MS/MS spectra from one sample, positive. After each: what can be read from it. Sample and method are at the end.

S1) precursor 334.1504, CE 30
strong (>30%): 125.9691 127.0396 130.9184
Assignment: Best ion formula, uncertain: C14H24NO8+. This scan alone may not settle the call. Much of the strong signal is not assigned to this ion. Retention 2.5 min.

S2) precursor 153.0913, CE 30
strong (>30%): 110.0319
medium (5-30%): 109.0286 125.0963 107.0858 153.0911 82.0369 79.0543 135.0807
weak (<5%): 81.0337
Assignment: Composition C9H13O2+; not identified further. Possibly formed in the source. Much of the strong signal is not assigned to this ion. Retention 1.5 min.

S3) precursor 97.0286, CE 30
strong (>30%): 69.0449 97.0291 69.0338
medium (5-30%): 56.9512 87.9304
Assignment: Best ion formula, uncertain: C5H5O2+. The spectrum may be mixed. Retention 1.6 min.

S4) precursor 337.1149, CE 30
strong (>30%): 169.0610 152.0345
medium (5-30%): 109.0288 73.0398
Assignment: Best ion formula, uncertain: C14H17N4O6+. Retention 1.6 min.
Assigned peaks: m/z 73.0398 C2H5N2O+ | m/z 109.0288 C6H5O2+ | m/z 152.0345 C7H6NO3+ | m/z 169.0610 C7H9N2O3+

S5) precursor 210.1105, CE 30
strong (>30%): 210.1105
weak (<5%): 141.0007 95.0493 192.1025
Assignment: Composition C9H17NNaO3+; not identified further. Another ion of the same compound would help confirm this. Retention 1.5 min.

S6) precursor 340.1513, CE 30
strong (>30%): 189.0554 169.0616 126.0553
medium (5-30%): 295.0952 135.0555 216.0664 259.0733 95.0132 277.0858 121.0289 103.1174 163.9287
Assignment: Candidate ion formulas, none certain: C15H22N3O6+ (68% of fragment height). If right, neutral C15H21N3O6, [M+H]+. If C15H22N3O6+: assigned ions: 216.0664 C12H10NO3+, 189.0554 C11H9O3+, 169.0616 C7H9N2O3+, 135.0555 C7H7N2O+, 126.0553 C6H8NO2+, 121.0289 C7H5O2+, 95.0132 C5H3O2+. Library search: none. Retention 2.3 min.

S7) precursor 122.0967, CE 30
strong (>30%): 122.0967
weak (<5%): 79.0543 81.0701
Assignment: Composition C8H12N+; not identified further. This scan alone may not settle the call. Retention 2.3 min.
Assigned peaks: m/z 79.0543 C6H7+ (C2H5N lost) | m/z 81.0701 C6H9+ (C2H3N lost) | m/z 122.0967 C8H12N+ precursor

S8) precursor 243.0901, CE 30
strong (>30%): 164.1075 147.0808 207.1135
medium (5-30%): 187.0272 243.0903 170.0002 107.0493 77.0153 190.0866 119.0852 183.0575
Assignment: Best ion formula, uncertain: C11H16ClN2O2+. Retention 2.2 min.
Assigned peaks: m/z 77.0153 C3H6Cl+ | m/z 107.0493 C7H7O+ | m/z 119.0852 C9H11+ | m/z 147.0808 C10H11O+ (CH5ClN2O lost) | m/z 164.1075 C10H14NO+ (CH2ClNO lost) | m/z 170.0002 C7H5ClNO2+ (C4H11N lost) | m/z 183.0575 C10H12ClO+ (CH4N2O lost) | m/z 187.0272 C7H8ClN2O2+ (C4H8 lost) | m/z 207.1135 C11H15N2O2+ (HCl lost) | m/z 243.0903 C11H16ClN2O2+ precursor

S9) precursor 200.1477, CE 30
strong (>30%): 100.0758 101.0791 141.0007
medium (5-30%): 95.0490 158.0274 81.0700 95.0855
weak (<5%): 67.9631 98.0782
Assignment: Fragments with one fitting formula: 95.0855 C7H11+, 81.0700 C6H9+. No confident formula. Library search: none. Retention 1.6 min.

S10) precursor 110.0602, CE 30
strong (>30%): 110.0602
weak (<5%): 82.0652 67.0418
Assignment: Likely formula C6H7NO ([M+H]+, ion C6H8NO+). Retention 1.7 min.
Assigned peaks: m/z 82.0652 C5H8N+ (CO lost) | m/z 110.0602 C6H8NO+ precursor
Candidates for C6H7NO [M+H]+, with the chance of each: 0.13 Cn1cccc1C=O | 0.07 3-Hydroxy-2-methylpyridine, Cc1ncccc1O | 0.05 6-Methyl-3-hydroxypyridine, Cc1ccc(O)cn1 | 0.75 none of these

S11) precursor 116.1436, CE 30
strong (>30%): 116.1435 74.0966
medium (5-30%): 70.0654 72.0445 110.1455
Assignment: Likely formula C7H17N ([M+H]+, ion C7H18N+). Class: Organonitrogen compounds. Retention 2.3 min.
Assigned peaks: m/z 74.0966 C4H12N+ (C3H6 lost) | m/z 116.1435 C7H18N+ precursor
Candidates for C7H17N [M+H]+, with the chance of each: 0.28 CCCN(CC)CC | 0.06 Heptylamine, CCCCCCCN | 0.04 N-methyl-N-propan-2-ylpropan-2-amine, CC(C)N(C)C(C)C | 0.62 none of these

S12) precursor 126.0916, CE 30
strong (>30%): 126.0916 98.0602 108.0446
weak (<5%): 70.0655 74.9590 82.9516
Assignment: Best ion formula, uncertain: C7H12NO+. Possibly formed in the source. Retention 2.0 min.
Assigned peaks: m/z 70.0655 C4H8N+ (C3H4O lost) | m/z 98.0602 C5H8NO+ (C2H4 lost) | m/z 126.0916 C7H12NO+ precursor

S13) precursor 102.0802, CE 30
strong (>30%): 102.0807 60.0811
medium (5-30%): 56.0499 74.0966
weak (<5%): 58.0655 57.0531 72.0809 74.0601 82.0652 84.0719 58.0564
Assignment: Fragments with one fitting formula: 74.0601 C3H8NO+, 72.0809 C4H10N+, 60.0811 C3H10N+, 58.0655 C3H8N+, 56.0499 C3H6N+. No confident formula. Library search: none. The spectrum may be mixed. Retention 1.6 min.

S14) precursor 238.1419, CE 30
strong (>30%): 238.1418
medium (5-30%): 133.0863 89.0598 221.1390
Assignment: Best ion formula, uncertain: C11H21NNaO3+. Retention 1.5 min.
Candidates for C11H21NO3 [M+Na]+, with the chance of each: 0.13 Hexaminolevulinate, CCCCCCOC(=O)CCC(=O)CN | 0.87 none of these

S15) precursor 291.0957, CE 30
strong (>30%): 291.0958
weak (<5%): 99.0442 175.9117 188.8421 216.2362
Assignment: Composition C12H16N2NaO5+; not identified further. Another ion of the same compound would help confirm this. Retention 1.9 min.

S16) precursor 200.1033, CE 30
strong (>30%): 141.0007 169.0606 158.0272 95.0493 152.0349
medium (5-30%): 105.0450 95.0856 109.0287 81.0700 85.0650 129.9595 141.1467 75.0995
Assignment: Precursor loses CH5N to 169.0606. Fragments with one fitting formula: 169.0606 C7H9N2O3+, 109.0287 C6H5O2+, 95.0856 C7H11+, 95.0493 C6H7O+, 85.0650 C5H9O+, 81.0700 C6H9+. No confident formula. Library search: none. Retention 1.6 min.

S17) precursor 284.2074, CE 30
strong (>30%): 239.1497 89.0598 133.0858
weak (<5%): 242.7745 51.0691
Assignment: Tentatively 3,6,9,12,15-Pentaoxaheptadecan-1-ol, CCOCCOCCOCCOCCOCCO (C12H26O6, [M+NH4]+). Class: Organooxygen compounds. Retention 1.7 min.
Assigned peaks: m/z 89.0598 C4H9O2+ | m/z 133.0858 C6H13O3+ | m/z 239.1497 C10H23O6+ (C2H7N lost)
Candidates for C12H26O6 [M+NH4]+, with the chance of each: 0.55 3,6,9,12,15-Pentaoxaheptadecan-1-ol, CCOCCOCCOCCOCCOCCO | 0.45 none of these

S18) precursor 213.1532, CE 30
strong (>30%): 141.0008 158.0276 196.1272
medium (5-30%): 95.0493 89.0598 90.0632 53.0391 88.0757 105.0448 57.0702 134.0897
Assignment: Precursor loses NH3 to 196.1272. No confident formula. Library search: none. Retention 1.7 min.

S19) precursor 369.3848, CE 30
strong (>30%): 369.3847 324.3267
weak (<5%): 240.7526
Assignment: Likely formula C23H48N2O ([M+H]+, ion C23H49N2O+). Retention 2.3 min.
Assigned peaks: m/z 324.3267 C21H42NO+ (C2H7N lost) | m/z 369.3847 C23H49N2O+ precursor
Candidates for C23H48N2O [M+H]+, with the chance of each: 0.30 Stearamidopropyl dimethylamine, CCCCCCCCCCCCCCCCCC(=O)NCCCN(C)C | 0.30 N-[3-(dimethylamino)propyl]-16-methylheptadecanamide, CC(C)CCCCCCCCCCCCCCC(=O)NCCCN(C)C | 0.10 N-[1-(dimethylamino)propan-2-yl]octadecanamide, CCCCCCCCCCCCCCCCCC(=O)NC(C)CN(C)C | 0.30 none of these

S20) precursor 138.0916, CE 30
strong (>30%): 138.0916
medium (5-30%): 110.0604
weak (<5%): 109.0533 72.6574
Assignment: Likely formula C8H11NO ([M+H]+, ion C8H12NO+). Retention 1.6 min.
Assigned peaks: m/z 109.0533 C6H7NO+• | m/z 110.0604 C6H8NO+ (C2H4 lost) | m/z 138.0916 C8H12NO+ precursor
Candidates for C8H11NO [M+H]+, with the chance of each: 0.11 p-phenetidine, CCOc1ccc(N)cc1 | 0.05 4-(ethylamino)phenol, CCNc1ccc(O)cc1 | 0.03 2-(ethylamino)phenol, CCNc1ccccc1O | 0.81 none of these

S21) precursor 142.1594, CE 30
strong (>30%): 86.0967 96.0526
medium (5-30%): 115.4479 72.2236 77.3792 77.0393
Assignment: Composition C9H20N+; not identified further. Retention 2.0 min.
Assigned peaks: m/z 86.0967 C5H12N+ (C4H8 lost)

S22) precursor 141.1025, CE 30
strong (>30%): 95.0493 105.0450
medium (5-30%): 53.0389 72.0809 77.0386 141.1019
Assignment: Likely formula C7H12N2O ([M+H]+, ion C7H13N2O+). The spectrum may be mixed. Retention 1.6 min.
Assigned peaks: m/z 53.0389 C4H5+ (C3H8N2O lost) | m/z 72.0809 C4H10N+ (C3H3NO lost) | m/z 77.0386 C6H5+ (CH8N2O lost) | m/z 95.0493 C6H7O+ (CH6N2 lost) | m/z 141.1019 C7H13N2O+ precursor

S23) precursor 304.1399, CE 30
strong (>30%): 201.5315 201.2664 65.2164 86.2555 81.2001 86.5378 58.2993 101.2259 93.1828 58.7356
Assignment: Composition C13H22NO7+; not identified further. This scan alone may not settle the call. Much of the strong signal is not assigned to this ion. Retention 2.3 min.

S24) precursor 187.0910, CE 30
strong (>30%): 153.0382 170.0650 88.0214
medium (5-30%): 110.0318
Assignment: Composition C7H12N3O3+; not identified further. What was isolated is the M+1 isotope of that ion. Retention 1.6 min.

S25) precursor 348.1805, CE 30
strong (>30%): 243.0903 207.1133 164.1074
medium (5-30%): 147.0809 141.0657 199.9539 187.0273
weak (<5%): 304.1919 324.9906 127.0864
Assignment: Fragments with one fitting formula: 164.1074 C10H14NO+, 141.0657 C6H9N2O2+. Candidate ion formulas, none certain: C13H27N5O4P+ (80% of fragment height). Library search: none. Retention 2.2 min.

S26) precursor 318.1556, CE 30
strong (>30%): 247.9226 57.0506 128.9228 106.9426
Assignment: Best ion formula, uncertain: C14H24NO7+. Possibly formed in the source. Retention 2.0 min.

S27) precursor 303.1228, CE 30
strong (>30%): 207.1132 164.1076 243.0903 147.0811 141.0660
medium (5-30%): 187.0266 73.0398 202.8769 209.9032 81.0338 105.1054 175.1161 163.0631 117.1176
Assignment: Candidate ion formulas, none certain: C11H20N4O4P+ (77% of fragment height). If right, neutral C11H19N4O4P, [M+H]+. If C11H20N4O4P+: assigned ions: 243.0903 C10H16N2O3P+, 187.0266 C6H8N2O3P+, 164.1076 C10H14NO+, 81.0338 C5H5O+, 73.0398 C2H5N2O+. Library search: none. Retention 2.2 min.

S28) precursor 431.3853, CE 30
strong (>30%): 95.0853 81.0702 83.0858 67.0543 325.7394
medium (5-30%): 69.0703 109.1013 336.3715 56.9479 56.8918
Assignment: Best ion formula, uncertain: C24H51N2O4+. This scan alone may not settle the call. Retention 1.8 min.
Assigned peaks: m/z 67.0543 C5H7+ | m/z 69.0703 C5H9+ | m/z 81.0702 C6H9+ | m/z 83.0858 C6H11+ | m/z 95.0853 C7H11+ | m/z 109.1013 C8H13+

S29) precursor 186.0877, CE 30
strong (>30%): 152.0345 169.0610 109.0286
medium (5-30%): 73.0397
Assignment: Composition C7H12N3O3+; not identified further. Retention 1.6 min.
Assigned peaks: m/z 73.0397 C2H5N2O+ | m/z 109.0286 C6H5O2+ (CH7N3O lost) | m/z 169.0610 C7H9N2O3+ (NH3 lost)
Candidates for C7H8N2O3 [M+NH4]+, with the chance of each: 0.14 NC(=O)NCc1ccc(C=O)o1 (in silico) | 0.86 none of these

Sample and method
Organism or sample type: Homo sapiens
Mass spectrometer: Thermo Q Exactive Plus Orbitrap
Material: jejunum lumen supernatant
Method: HILIC, positive mode
Time: time point 2
Sample: factor: Time point 2
Data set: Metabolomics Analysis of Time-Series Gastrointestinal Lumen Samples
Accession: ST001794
